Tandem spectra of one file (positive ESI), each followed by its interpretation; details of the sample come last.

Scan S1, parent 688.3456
67.0550 17 C5H7+
79.0549 22 C6H7+
89.0602 36 C4H9O2+
91.0548 25 C7H7+
93.0704 18 C7H9+
110.0604 13 C6H8NO+
122.0603 55 C7H8NO+
131.0857 14 C10H11+
133.0861 23 C6H13O3+
140.0707 44 C7H10NO2+
152.0706 19 C8H10NO2+
170.0813 26 C8H12NO3+
188.0918 100 C8H14NO4+
385.2738 30 C25H37O3+
ID: [M+H]+ of C33H54NO12P; a weak lead is CCC=CCC=CCC=CCC=CCC=CCC=CCCC(=O)OC(CO)COP(=O)(O)OCCNCC1(O)OCC(O)C(O)C1O or something close to it. This scan alone may not settle the call. Retention 298 s.
Structure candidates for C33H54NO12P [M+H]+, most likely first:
- CCC=CCC=CCC=CCC=CCC=CCC=CCCC(=O)OCC(O)COP(=O)(O)OCCNCC1(O)OCC(O)C(O)C1O: 26%
- CCC=CCC=CCC=CCC=CCC=CCC=CCCC(=O)OC(CO)COP(=O)(O)OCCNCC1(O)OCC(O)C(O)C1O: 21%
- something else: 53%

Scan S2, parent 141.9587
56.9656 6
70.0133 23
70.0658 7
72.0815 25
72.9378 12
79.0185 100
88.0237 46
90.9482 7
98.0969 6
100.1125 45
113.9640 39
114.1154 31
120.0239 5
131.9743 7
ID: Reads as iron adduct ion (FeC3H4NO2+). This scan alone may not settle the call. Retention 298 s.

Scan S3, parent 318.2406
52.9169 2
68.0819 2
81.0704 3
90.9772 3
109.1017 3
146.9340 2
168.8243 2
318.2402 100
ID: Composition C18H33NNaO2+; not identified further. This ion alone may not settle the call. Retention 296 s.

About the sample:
Source: Homo sapiens
Acquired on: Q Exactive
Study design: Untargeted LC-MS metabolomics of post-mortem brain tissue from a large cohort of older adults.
Material: brain tissue
Title: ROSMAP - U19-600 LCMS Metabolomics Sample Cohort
